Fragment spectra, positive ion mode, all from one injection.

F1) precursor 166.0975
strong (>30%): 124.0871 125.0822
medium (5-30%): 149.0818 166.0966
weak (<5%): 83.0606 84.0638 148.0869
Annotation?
C8H12N3O+; most likely C8H11N3O as [M+H]+. No structure assigned. Retention 13.1 min.

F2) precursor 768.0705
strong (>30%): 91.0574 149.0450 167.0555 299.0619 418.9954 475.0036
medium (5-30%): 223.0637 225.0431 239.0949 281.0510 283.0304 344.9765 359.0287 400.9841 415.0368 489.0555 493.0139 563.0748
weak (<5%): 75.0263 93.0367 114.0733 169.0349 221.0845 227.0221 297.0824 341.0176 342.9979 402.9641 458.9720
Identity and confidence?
Likely siloxane background ion. Estimated probability 0.95. Retention 11.8 min.

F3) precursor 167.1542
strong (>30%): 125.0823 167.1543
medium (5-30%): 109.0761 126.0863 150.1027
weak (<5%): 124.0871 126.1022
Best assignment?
Low-mass fragments fit 109.0761 C6H9N2+. Retention 11.9 min.

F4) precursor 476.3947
strong (>30%): 83.0857 [C6H11+] 111.0441 [C6H7O2+] 113.0597 [C6H9O2+] 115.0754 [C6H11O2+] 129.0545 [C6H9O3+] 199.1328 [C11H19O3+] 249.1851 [C16H25O2+] 267.1957 427.3421 [C25H47O5+ (loss of CH7NO)]
medium (5-30%): 81.0701 [C6H9+] 83.0493 [C5H7O+] 85.0649 [C5H9O+] 93.0700 [C7H9+] 95.0492 [C6H7O+] 95.0855 [C7H11+] 97.0648 [C6H9O+] 97.1012 [C7H13+] 101.0597 [C5H9O2+] 109.1012 [C8H13+] 111.1169 [C8H15+] 127.0754 [C7H11O2+] 129.0909 [C7H13O2+] 131.0701 [C6H11O3+] 143.0704 [C7H11O3+] 147.0654 [C6H11O4+] 157.1223 [C9H17O2+] 161.0809 [C7H13O4+] 185.1176 [C10H17O3+] 189.1850 [C11H25O2+] 213.1482 [C12H21O3+] 227.1641 [C13H23O3+] 239.1649 [C14H23O3+] 266.2110 299.2220 369.3001 412.3418 [C24H46NO4+ (loss of C2H8O2)]
What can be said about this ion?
Ion formula probably C26H54NO6+. Estimated probability 0.75. Retention 11.8 min.

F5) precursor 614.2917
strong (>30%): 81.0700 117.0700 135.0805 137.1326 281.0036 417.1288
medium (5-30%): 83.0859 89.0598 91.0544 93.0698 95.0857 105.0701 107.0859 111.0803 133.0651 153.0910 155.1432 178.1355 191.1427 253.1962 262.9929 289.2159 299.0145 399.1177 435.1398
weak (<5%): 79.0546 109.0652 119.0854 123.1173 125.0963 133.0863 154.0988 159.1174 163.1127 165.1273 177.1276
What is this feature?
Low-mass fragments fit 155.1432 C10H19O+, 153.0910 C9H13O2+, 137.1326 C10H17+, 135.0805 C9H11O+, 117.0700 C9H9+, 111.0803 C7H11O+, 107.0859 C8H11+, 105.0701 C8H9+, 95.0857 C7H11+, 93.0698 C7H9+, 91.0544 C7H7+, 89.0598 C4H9O2+, 83.0859 C6H11+, 81.0700 C6H9+. Retention 12.3 min.

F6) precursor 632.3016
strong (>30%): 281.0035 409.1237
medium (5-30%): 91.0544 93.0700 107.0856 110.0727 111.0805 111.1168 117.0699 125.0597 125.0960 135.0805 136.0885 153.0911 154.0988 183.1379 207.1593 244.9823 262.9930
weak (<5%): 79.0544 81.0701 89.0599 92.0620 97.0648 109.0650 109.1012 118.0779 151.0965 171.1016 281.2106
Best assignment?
Low-mass fragments fit 153.0911 C9H13O2+, 135.0805 C9H11O+, 125.0960 C8H13O+, 125.0597 C7H9O2+, 117.0699 C9H9+, 111.1168 C8H15+, 111.0805 C7H11O+, 107.0856 C8H11+, 93.0700 C7H9+, 91.0544 C7H7+. Retention 11.8 min.

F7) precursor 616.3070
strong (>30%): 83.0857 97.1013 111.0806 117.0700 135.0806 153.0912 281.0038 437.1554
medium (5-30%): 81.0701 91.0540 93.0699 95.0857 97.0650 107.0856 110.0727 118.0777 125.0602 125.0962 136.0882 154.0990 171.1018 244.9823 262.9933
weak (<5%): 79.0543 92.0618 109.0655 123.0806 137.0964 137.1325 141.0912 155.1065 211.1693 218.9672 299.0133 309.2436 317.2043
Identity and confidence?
Low-mass fragments fit 171.1018 C9H15O3+, 153.0912 C9H13O2+, 135.0806 C9H11O+, 125.0962 C8H13O+, 125.0602 C7H9O2+, 117.0700 C9H9+, 111.0806 C7H11O+, 107.0856 C8H11+, 97.1013 C7H13+, 97.0650 C6H9O+, 95.0857 C7H11+, 93.0699 C7H9+, 91.0540 C7H7+, 83.0857 C6H11+, 81.0701 C6H9+. Retention 12.5 min.

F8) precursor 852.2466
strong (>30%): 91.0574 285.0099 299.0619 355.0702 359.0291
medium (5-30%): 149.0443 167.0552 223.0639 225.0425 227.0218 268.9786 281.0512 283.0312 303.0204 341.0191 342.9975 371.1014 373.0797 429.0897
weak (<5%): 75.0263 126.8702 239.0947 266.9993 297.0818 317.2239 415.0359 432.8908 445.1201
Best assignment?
Likely siloxane background ion. Estimated probability 0.95. Retention 12.5 min.

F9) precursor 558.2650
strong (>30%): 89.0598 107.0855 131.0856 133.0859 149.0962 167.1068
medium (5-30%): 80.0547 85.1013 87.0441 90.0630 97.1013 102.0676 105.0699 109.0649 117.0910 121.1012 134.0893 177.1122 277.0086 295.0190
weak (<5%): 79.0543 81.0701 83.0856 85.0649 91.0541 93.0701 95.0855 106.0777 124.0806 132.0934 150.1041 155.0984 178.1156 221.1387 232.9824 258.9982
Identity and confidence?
Low-mass fragments fit 167.1068 C10H15O2+, 149.0962 C10H13O+, 133.0859 C6H13O3+, 131.0856 C10H11+, 121.1012 C9H13+, 117.0910 C6H13O2+, 109.0649 C7H9O+, 107.0855 C8H11+, 105.0699 C8H9+, 97.1013 C7H13+, 89.0598 C4H9O2+, 87.0441 C4H7O2+, 85.1013 C6H13+. Often a marker: 133.0859 (polyethylene glycol unit), 89.0598 (polyethylene glycol unit); isomers are possible. Formula candidates: C27H45NO7PS+, score 0.10. Retention 11.8 min.

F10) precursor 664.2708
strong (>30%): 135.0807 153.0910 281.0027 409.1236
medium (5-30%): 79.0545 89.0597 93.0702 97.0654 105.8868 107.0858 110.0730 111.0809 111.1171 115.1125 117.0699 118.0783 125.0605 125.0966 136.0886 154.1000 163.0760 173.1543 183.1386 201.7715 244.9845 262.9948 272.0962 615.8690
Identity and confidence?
Low-mass fragments fit 153.0910 C9H13O2+, 135.0807 C9H11O+, 125.0966 C8H13O+, 117.0699 C9H9+, 111.1171 C8H15+, 111.0809 C7H11O+, 107.0858 C8H11+, 93.0702 C7H9+, 89.0597 C4H9O2+, 79.0545 C6H7+. Retention 12.1 min.

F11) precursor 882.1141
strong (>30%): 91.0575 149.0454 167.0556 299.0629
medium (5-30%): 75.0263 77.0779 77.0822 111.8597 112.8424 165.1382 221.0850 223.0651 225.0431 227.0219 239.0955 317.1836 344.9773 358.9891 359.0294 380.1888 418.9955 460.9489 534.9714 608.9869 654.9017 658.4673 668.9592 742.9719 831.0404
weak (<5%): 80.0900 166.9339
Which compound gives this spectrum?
Likely siloxane background ion. Estimated probability 0.95. Retention 12.9 min.

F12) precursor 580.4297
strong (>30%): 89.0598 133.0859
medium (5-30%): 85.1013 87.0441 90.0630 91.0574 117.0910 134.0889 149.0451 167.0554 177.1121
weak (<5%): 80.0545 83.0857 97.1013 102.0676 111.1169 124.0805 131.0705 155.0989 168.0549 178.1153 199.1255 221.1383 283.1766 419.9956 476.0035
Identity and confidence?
Low-mass fragments fit 133.0859 C6H13O3+, 117.0910 C6H13O2+, 89.0598 C4H9O2+, 87.0441 C4H7O2+, 85.1013 C6H13+. Often a marker: 133.0859 (polyethylene glycol unit), 89.0598 (polyethylene glycol unit); isomers are possible. Retention 11.8 min.

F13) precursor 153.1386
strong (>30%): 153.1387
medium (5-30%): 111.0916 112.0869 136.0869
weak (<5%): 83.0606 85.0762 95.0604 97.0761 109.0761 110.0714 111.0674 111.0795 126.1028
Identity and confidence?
Ion formula probably C9H17N2+. This ion alone may not settle the call. Retention 13.1 min.

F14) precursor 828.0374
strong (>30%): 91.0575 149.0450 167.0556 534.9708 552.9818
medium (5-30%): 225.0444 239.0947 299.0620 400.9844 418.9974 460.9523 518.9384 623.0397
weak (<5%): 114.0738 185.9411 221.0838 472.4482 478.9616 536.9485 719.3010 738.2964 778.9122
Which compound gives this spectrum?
Likely siloxane background ion. Estimated probability 0.95. Retention 11.9 min.

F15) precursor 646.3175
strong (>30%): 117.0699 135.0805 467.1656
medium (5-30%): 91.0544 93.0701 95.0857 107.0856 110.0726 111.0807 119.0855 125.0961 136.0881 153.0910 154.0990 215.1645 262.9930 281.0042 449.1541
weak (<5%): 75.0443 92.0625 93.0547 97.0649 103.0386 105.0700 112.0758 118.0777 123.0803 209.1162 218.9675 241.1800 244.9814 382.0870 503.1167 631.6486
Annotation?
Low-mass fragments fit 135.0805 C9H11O+, 125.0961 C8H13O+, 119.0855 C9H11+, 117.0699 C9H9+, 111.0807 C7H11O+, 107.0856 C8H11+, 95.0857 C7H11+, 93.0701 C7H9+, 91.0544 C7H7+. Retention 12.3 min.

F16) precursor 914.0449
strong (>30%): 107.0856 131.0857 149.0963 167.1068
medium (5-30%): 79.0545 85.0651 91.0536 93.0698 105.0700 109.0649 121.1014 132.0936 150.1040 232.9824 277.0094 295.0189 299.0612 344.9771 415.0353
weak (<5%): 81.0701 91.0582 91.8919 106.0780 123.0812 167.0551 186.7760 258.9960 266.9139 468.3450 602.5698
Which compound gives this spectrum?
Low-mass fragments fit 167.1068 C10H15O2+, 149.0963 C10H13O+, 131.0857 C10H11+, 121.1014 C9H13+, 109.0649 C7H9O+, 107.0856 C8H11+, 105.0700 C8H9+, 93.0698 C7H9+, 85.0651 C5H9O+, 79.0545 C6H7+. Retention 12.2 min.

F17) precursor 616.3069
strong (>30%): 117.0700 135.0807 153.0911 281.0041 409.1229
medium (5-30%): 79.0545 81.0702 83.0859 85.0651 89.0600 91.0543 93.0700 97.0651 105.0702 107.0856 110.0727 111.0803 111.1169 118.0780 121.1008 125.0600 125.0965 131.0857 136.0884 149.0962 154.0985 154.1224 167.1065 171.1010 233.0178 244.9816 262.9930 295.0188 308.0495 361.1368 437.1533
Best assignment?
Low-mass fragments fit 154.1224 C9H16NO+, 153.0911 C9H13O2+, 149.0962 C10H13O+, 135.0807 C9H11O+, 131.0857 C10H11+, 125.0965 C8H13O+, 125.0600 C7H9O2+, 117.0700 C9H9+, 111.1169 C8H15+, 111.0803 C7H11O+, 107.0856 C8H11+, 105.0702 C8H9+, 97.0651 C6H9O+, 93.0700 C7H9+, 91.0543 C7H7+, 89.0600 C4H9O2+, 85.0651 C5H9O+, 83.0859 C6H11+, 81.0702 C6H9+, 79.0545 C6H7+. Retention 11.9 min.

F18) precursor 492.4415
strong (>30%): 154.1228 [C9H16NO+] 172.1334 [C9H18NO2+] 357.1473 492.4423 [C31H58NO3+ precursor]
medium (5-30%): 95.0856 [C7H11+] 109.1012 [C8H13+] 457.4052 [C31H53O2+ (loss of H2O + NH3)] 474.4299 [C31H56NO2+ (loss of H2O)]
weak (<5%): 81.0701 [C6H9+] 83.0856 91.0540 93.0698 119.0855 121.1013 [C9H13+] 133.1016 135.1165 136.1119 137.0962 [C9H13O+] 210.1864 228.1958 428.1423 456.4212
Which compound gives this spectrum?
Ion formula probably C31H58NO3+. Estimated probability 0.87. Retention 12.8 min.

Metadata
Source given for the study: environmental samples
Acquired on: Q Exactive
Study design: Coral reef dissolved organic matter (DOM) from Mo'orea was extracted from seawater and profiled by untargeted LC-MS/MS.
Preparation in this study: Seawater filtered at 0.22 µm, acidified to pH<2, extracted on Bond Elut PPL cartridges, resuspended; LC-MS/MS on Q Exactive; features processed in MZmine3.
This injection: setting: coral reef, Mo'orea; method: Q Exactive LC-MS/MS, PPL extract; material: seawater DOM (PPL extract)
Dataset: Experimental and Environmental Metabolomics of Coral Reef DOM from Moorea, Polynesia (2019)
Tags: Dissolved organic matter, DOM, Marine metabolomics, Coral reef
